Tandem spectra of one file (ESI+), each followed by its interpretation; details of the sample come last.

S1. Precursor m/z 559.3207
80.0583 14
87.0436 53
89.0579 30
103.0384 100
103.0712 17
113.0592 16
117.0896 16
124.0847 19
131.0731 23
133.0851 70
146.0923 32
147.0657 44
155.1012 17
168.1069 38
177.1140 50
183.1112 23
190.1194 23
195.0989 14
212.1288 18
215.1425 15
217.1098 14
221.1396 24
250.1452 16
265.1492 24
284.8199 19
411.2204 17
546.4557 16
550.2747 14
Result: Fragments with one fitting formula: 103.0384 C4H7O3+, 87.0436 C4H7O2+. No formula scored well. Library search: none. It comes off at 4.1 min.

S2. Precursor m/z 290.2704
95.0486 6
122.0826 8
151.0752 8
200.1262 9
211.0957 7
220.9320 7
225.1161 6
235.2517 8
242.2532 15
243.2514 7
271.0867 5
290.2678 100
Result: Ion formula probably C16H36NO3+. A better scan would help confirm this. It comes off at 5.0 min.

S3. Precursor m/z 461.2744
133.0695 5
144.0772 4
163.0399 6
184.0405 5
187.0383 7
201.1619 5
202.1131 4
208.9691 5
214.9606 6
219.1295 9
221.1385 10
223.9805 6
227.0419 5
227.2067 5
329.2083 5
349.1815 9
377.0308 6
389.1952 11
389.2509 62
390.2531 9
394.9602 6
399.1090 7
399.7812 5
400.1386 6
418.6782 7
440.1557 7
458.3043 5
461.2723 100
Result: No formula scored well. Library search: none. It comes off at 4.2 min.

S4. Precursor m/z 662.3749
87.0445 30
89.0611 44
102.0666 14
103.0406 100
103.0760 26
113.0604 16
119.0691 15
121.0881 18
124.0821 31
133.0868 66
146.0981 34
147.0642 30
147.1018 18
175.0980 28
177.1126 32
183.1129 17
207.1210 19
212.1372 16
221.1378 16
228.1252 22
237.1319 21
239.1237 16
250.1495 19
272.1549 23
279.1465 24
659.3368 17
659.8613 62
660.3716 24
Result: Fragments with one fitting formula: 147.1018 C7H15O3+, 119.0691 C5H11O3+, 113.0604 C6H9O2+, 103.0760 C5H11O2+, 87.0445 C4H7O2+. No formula scored well. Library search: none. It comes off at 3.9 min.

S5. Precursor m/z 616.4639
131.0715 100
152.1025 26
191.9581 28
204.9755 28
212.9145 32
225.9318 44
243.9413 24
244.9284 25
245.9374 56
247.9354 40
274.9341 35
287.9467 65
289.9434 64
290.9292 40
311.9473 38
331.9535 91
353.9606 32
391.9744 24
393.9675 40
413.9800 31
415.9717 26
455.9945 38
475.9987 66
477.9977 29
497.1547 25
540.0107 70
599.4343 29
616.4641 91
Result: Ion formula probably C30H66NO11+. A better scan would help confirm this. Much of the strong signal is not assigned to this ion. It comes off at 5.1 min.

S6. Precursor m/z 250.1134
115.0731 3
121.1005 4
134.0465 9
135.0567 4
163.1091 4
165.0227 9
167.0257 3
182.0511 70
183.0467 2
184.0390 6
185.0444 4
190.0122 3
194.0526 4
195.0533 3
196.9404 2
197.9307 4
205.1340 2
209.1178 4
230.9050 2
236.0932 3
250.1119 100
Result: Ion formula probably C11H16N5S+. A better scan would help confirm this. It comes off at 4.2 min.

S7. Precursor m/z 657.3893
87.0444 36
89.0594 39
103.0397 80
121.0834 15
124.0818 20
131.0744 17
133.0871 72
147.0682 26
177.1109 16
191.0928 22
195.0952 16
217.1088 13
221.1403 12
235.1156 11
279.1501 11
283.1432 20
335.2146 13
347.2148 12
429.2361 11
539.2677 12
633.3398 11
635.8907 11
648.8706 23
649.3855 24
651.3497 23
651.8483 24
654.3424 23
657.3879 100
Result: Fragments with one fitting formula: 103.0397 C4H7O3+, 89.0594 C4H9O2+, 87.0444 C4H7O2+. Commonly read as 89.0594 (polyethylene glycol unit), though other structures fit. No formula scored well. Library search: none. It comes off at 3.8 min.

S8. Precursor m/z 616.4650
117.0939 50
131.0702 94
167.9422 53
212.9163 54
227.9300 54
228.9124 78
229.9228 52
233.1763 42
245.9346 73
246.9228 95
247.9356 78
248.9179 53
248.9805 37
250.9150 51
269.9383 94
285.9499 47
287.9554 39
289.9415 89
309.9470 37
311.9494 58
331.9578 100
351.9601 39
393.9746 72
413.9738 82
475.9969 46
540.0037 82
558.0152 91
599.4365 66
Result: Ion formula probably C30H66NO11+. A better scan would help confirm this. Much of the strong signal is not assigned to this ion. It comes off at 5.1 min.

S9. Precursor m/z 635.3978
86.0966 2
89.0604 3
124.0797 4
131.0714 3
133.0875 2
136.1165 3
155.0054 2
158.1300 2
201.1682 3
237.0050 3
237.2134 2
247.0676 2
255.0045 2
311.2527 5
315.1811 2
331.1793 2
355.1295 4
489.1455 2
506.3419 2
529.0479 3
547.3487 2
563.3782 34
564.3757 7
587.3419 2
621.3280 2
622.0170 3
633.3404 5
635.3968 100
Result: Fragments with one fitting formula: 89.0604 C4H9O2+, 86.0966 C5H12N+. No formula scored well. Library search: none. It comes off at 5.1 min.

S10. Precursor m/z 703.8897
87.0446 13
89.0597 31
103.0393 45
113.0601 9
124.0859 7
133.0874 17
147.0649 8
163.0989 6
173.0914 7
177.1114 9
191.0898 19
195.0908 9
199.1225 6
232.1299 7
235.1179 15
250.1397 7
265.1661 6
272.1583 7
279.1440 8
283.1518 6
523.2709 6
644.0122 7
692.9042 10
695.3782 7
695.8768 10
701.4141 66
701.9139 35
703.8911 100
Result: Fragments with one fitting formula: 173.0914 C7H13N2O3+, 124.0859 C6H10N3+, 113.0601 C6H9O2+, 103.0393 C4H7O3+, 89.0597 C4H9O2+, 87.0446 C4H7O2+. Commonly read as 89.0597 (polyethylene glycol unit), though other structures fit. No formula scored well. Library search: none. It comes off at 3.9 min.

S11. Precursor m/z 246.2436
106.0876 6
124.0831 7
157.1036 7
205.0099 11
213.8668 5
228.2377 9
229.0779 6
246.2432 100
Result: Ion formula probably C14H32NO2+. A better scan would help confirm this. It comes off at 4.5 min.

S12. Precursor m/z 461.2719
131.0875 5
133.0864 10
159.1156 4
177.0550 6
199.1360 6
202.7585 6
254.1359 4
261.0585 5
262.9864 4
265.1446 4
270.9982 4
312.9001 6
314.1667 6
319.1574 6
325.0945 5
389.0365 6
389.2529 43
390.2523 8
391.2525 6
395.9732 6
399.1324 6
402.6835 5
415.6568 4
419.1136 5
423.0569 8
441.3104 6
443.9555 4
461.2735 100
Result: Fragments with one fitting formula: 133.0864 C6H13O3+. Commonly read as 133.0864 (polyethylene glycol unit), though other structures fit. No formula scored well. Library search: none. It comes off at 4.3 min.

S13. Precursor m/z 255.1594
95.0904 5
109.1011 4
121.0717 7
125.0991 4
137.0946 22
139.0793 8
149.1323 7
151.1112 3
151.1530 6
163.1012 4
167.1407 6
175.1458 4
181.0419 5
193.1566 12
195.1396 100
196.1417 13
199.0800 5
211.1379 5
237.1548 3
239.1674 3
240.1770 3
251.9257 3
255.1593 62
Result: Ion formula probably C14H23O4+. A better scan would help confirm this. It comes off at 4.6 min.

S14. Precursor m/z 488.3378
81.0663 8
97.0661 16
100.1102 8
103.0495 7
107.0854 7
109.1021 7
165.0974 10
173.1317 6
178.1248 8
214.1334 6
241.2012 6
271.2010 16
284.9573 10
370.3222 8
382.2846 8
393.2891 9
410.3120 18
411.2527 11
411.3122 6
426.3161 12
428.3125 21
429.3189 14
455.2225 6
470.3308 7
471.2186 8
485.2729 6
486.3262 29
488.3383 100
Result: Ion formula probably C29H46NO5+. It comes off at 4.6 min.

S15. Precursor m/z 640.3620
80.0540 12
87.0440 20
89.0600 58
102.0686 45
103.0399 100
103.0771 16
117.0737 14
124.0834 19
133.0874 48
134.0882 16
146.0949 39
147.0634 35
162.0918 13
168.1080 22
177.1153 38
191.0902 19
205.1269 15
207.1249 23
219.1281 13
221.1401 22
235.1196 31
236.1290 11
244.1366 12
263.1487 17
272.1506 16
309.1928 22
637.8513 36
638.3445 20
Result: Fragments with one fitting formula: 89.0600 C4H9O2+, 87.0440 C4H7O2+. Commonly read as 89.0600 (polyethylene glycol unit), though other structures fit. No formula scored well. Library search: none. It comes off at 3.9 min.

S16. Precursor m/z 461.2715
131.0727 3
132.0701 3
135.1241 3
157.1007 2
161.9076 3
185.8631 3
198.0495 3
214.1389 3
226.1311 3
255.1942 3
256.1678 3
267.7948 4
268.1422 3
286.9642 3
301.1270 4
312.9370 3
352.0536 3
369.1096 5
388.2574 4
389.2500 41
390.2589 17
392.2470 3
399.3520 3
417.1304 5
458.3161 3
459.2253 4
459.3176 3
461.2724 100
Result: Fragments with one fitting formula: 157.1007 C12H13+. No formula scored well. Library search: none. It comes off at 4.2 min.

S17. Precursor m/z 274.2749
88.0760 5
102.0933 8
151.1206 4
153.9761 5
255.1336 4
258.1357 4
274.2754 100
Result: Ion formula probably C16H36NO2+. It comes off at 4.9 min.

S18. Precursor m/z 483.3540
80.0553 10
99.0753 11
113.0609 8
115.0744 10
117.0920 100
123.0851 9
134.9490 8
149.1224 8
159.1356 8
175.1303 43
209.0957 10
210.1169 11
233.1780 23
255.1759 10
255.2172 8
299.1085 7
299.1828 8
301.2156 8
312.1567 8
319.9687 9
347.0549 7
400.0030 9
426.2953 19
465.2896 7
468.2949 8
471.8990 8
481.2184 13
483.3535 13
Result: Ion formula probably C24H51O9+. It comes off at 4.5 min.

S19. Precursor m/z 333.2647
83.0496 5 C5H7O+
85.0673 6
85.1023 8
91.0534 6 C7H7+
113.0965 14 C7H13O+
122.1227 6
127.1125 22
135.1171 16 C10H15+
136.1254 6
137.1290 8
147.1168 15 C11H15+
149.1345 9
169.1200 13
179.1464 10
183.1408 24
185.1211 6
187.1177 6
201.1478 6 C11H21O3+
203.1283 14 C10H19O4+
217.1472 6
261.2250 12
272.1517 6
279.2318 100 C18H31O2+ loss of 3 H2O
280.2313 30
297.2447 27
298.2514 16
331.1679 8
331.2132 7
Result: Ion formula probably C18H37O5+. Estimated probability 0.81. It comes off at 4.9 min.
Possible structures for C18H36O5 [M+H]+ (probability): Isophloionolic acid, O=C(O)CCCCCCCC(O)C(O)CCCCCCCCO: 0.14; something else: 0.86

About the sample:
Organism: Homo sapiens
MS platform: maXis impact HD
Extract: 90% ethanol-water
Method: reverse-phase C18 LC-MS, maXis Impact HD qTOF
Material: stool (fecal swab)
Data set: American Gut Phase 1 - Metabolomics
MassIVE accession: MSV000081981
